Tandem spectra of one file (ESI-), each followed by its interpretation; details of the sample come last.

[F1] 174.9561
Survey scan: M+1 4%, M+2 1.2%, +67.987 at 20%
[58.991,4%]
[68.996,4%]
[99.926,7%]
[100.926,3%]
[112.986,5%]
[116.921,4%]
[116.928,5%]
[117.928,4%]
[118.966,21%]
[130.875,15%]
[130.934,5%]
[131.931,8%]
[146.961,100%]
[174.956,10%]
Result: Likely inorganic or metal-containing ion. Confidence 0.80. RT 18.1 min. Collision energy 30.

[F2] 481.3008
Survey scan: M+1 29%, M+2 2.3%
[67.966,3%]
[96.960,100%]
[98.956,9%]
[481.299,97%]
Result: Tentatively larsucosterol, CC(CCCC(C)(C)O)C1CCC2C3CC=C4CC(OS(=O)(=O)O)CCC4(C)C3CCC12C or a related isomer (C27H46O5S, [M-H]-). Confidence 0.52. RT 18.0 min. Collision energy 30.
Chance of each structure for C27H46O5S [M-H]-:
- 23% larsucosterol, CC(CCCC(C)(C)O)C1CCC2C3CC=C4CC(OS(=O)(=O)O)CCC4(C)C3CCC12C
- 15% CC(C)CCCC(C)C1CCC2C3CC4OC45CC(OS(=O)(=O)O)CCC5(C)C3CCC12C
- 12% hydroxycholesterol 24-sulfate, CC(C)C(CCC(C)C1CCC2C3CC=C4CC(O)CCC4(C)C3CCC12C)OS(=O)(=O)O
- 6% hydroxycholesterol 3-sulfate, CC(C)C(O)CCC(C)C1CCC2C3CC=C4CC(OS(=O)(=O)O)CCC4(C)C3CCC12C
- 44% none of these
Peak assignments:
- 481.299: precursor
- 96.960: HO4S-

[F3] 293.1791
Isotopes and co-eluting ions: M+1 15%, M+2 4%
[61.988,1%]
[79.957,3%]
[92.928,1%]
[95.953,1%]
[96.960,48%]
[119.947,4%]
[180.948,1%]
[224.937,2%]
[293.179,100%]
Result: Tentatively Myristyl sulfate, CCCCCCCCCCCCCCOS(=O)(=O)O or a related isomer (C14H30O4S, [M-H]-). Class: Organic sulfuric acids and derivatives. A better scan would help confirm this. Confidence 0.65. RT 18.0 min. Collision energy 30.
Chance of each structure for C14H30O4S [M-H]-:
- 30% sodium-tetradecyl-sulfate, CCCCC(CC)CCC(CC(C)C)OS(=O)(=O)O
- 14% Myristyl sulfate, CCCCCCCCCCCCCCOS(=O)(=O)O
- 7% 7-methyltridecyl hydrogen sulfate, CCCCCCC(C)CCCCCCOS(=O)(=O)O
- 3% tetradecan-3-yl hydrogen sulfate, CCCCCCCCCCCC(CC)OS(=O)(=O)O
- 46% none of these
Peak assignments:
- 293.179: precursor
- 96.960: HO4S-

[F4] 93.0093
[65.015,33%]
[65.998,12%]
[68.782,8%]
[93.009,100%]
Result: Likely formula C4H2N2O ([M-H]-, ion C4HN2O-). A better scan would help confirm this. Confidence 0.84. RT 18.0 min. Collision energy 30.
Chance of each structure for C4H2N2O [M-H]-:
- 7% 1,3-oxazole-4-carbonitrile, N#Cc1cocn1
- 3% 1,2-oxazole-5-carbonitrile, N#Cc1ccno1
- 90% none of these
Peak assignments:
- 93.009: precursor
- 65.998: C3NO- (loss of HCN)
- 65.015: C3HN2- (loss of CO)

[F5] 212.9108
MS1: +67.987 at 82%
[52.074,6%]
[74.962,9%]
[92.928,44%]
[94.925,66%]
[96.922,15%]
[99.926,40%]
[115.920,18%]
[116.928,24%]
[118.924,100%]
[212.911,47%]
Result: Likely inorganic or metal-containing ion. Confidence 0.80. RT 18.0 min. Collision energy 30.

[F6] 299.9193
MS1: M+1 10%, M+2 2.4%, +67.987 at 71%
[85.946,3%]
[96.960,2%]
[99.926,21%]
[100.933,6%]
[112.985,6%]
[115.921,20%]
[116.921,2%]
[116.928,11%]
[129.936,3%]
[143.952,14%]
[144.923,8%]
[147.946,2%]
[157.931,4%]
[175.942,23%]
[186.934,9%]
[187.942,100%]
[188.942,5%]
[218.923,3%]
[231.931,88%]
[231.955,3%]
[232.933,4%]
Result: Likely inorganic or metal-containing ion. Confidence 0.80. RT 18.1 min. Collision energy 30.

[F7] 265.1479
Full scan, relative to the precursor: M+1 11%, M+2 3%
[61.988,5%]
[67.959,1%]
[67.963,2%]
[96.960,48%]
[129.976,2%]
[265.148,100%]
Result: [M-H]- of C12H26O4S; probably Dodecyl sulfate, CCCCCCCCCCCCOS(=O)(=O)O or a near isomer. Confidence 0.88. RT 18.0 min. Collision energy 30.
Chance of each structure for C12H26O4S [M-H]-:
- 88% Dodecyl sulfate, CCCCCCCCCCCCOS(=O)(=O)O
- 12% none of these
Peak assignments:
- 265.148: precursor
- 96.960: HO4S-

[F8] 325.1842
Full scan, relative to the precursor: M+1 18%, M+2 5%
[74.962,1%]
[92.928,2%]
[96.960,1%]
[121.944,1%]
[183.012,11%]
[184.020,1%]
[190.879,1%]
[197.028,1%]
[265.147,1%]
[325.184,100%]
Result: Likely formula C18H30O3S ([M-H]-, ion C18H29O3S-). Class: Benzene and substituted derivatives. Confidence 0.88. RT 18.0 min. Collision energy 30.
Chance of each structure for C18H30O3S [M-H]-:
- 14% 4-dodecan-3-ylbenzenesulfonic acid, CCCCCCCCCC(CC)c1ccc(S(=O)(=O)O)cc1
- 10% 4-dodecan-2-ylbenzenesulfonic acid, CCCCCCCCCCC(C)c1ccc(S(=O)(=O)O)cc1
- 8% Dodecylbenzenesulfonic acid, CCCCCCCCCCCCc1ccc(S(=O)(=O)O)cc1
- 6% 4-dodecan-6-ylbenzenesulfonic acid, CCCCCCC(CCCCC)c1ccc(S(=O)(=O)O)cc1
- 5% 4-dodecan-5-ylbenzenesulfonic acid, CCCCCCCC(CCCC)c1ccc(S(=O)(=O)O)cc1
- 57% none of these
Peak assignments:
- 325.184: precursor
- 197.028: C9H9O3S-
- 184.020: C8H8O3S-•
- 183.012: C8H7O3S-

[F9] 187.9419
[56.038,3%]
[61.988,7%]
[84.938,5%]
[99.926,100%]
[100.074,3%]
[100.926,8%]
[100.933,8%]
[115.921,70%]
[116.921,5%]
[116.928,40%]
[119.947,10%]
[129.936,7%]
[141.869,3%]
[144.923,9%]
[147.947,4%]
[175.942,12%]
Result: Likely inorganic or metal-containing ion. Confidence 0.80. RT 18.1 min. Collision energy 30.

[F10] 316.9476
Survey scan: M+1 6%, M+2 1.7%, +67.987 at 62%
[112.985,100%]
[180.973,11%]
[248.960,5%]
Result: Probably not a sample metabolite as such: salt cluster ion, C5HO6F6Na2-. Confidence 0.95. RT 18.1 min. Collision energy 30.

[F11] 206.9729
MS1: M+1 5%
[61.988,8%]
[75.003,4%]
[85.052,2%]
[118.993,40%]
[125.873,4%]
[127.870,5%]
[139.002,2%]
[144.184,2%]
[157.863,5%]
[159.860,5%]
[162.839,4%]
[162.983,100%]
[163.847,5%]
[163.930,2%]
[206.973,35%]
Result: Likely inorganic or metal-containing ion. Confidence 0.80. RT 18.1 min. Collision energy 30.

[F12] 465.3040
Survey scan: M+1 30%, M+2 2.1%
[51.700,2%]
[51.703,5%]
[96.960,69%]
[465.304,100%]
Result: Tentatively cholesterol sulfate, CC(C)CCCC(C)C1CCC2C3CC=C4CC(OS(=O)(=O)O)CCC4(C)C3CCC12C or a related isomer (C27H46O4S, [M-H]-). A better scan would help confirm this. Confidence 0.60. RT 18.0 min. Collision energy 30.
Chance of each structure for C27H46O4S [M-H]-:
- 39% cholesterol sulfate, CC(C)CCCC(C)C1CCC2C3CC=C4CC(OS(=O)(=O)O)CCC4(C)C3CCC12C
- 8% CC(CCC(C)(C)C)C1CCC2C3CC=C4CC(OS(=O)(=O)O)CCC4(C)C3CCC12C
- 7% CC(C)CCCC(C)C1CC2C3CC=C4CC(OS(=O)(=O)O)CCC4(C)C3CCC2(C)C1
- 3% 5a-cholest-7-en-3b-ol sulfate, CC(C)CCCC(C)C1CCC2C3=CCC4CC(OS(=O)(=O)O)CCC4(C)C3CCC21C
- 3% CCCCCCCCC1CCC2C3CC=C4CC(OS(=O)(=O)O)CCC4(C)C3CCC12C
- 40% none of these
Peak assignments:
- 465.304: precursor
- 96.960: HO4S-

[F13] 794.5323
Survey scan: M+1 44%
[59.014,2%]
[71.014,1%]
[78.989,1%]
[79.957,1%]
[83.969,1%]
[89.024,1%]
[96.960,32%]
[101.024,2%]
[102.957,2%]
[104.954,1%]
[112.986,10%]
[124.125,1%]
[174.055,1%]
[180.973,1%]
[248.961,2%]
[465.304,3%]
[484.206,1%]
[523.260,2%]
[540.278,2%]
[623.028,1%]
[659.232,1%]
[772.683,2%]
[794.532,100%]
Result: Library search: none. No confident formula. Fragments with one fitting formula: 101.024 C4H5O3-, 59.014 C2H3O2-. RT 18.1 min. Collision energy 30.

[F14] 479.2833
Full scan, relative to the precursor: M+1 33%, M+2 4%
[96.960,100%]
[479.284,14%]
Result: Likely formula C27H44O5S ([M-H]-, ion C27H43O5S-). Confidence 0.79. RT 18.0 min. Collision energy 30.
Chance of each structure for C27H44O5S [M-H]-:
- 14% CC(C)CCCC(C)C1CCC2C3C(=O)C=C4CC(OS(=O)(=O)O)CCC4(C)C3CCC12C
- 6% CC(CCCC(C)C1CCC2C3=CCC4CC(=O)CCC4(C)C3CCC21C)COS(=O)(=O)O
- 6% C=C1CCC(O)CC1=CC=C1CCCC2(C)C1CCC2C(C)CCCC(C)(C)OS(=O)(=O)O
- 74% none of these
Peak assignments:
- 479.284: precursor
- 96.960: HO4S-

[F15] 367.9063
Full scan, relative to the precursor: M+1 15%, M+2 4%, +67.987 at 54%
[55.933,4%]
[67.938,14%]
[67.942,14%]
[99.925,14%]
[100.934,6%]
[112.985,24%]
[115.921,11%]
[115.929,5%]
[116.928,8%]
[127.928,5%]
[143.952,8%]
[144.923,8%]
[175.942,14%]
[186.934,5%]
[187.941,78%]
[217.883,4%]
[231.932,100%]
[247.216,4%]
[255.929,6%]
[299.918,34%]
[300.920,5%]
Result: Likely inorganic or metal-containing ion. Confidence 0.80. RT 18.1 min. Collision energy 30.

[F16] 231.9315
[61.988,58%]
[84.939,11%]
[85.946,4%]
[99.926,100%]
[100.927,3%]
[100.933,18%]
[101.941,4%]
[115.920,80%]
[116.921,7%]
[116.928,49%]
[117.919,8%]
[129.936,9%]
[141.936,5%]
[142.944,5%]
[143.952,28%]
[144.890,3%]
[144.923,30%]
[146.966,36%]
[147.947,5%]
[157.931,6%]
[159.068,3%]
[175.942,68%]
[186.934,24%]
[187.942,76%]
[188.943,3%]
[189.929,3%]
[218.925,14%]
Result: Likely inorganic or metal-containing ion. Confidence 0.80. RT 18.0 min. Collision energy 30.

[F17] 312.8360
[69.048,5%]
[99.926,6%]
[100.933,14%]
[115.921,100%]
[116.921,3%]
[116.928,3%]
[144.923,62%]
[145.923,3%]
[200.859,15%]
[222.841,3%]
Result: Likely inorganic or metal-containing ion. Confidence 0.80. RT 18.0 min. Collision energy 30.

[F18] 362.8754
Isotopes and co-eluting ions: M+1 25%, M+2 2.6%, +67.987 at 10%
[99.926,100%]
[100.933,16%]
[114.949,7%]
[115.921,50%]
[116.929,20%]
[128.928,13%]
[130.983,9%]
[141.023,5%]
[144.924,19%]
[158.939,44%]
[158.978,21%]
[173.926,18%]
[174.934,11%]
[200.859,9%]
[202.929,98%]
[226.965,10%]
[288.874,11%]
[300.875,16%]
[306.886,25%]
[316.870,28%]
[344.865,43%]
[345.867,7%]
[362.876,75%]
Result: Likely inorganic or metal-containing ion. Confidence 0.80. RT 18.1 min. Collision energy 30.

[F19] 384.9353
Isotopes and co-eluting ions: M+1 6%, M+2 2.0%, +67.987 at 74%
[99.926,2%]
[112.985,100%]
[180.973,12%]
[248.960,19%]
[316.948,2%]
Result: Probably not a sample metabolite as such: salt cluster ion, C6O6F9Na2-. Confidence 0.96. RT 18.1 min. Collision energy 30.

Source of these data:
Mass spectrometer: Thermo Scientific Q Exactive Plus
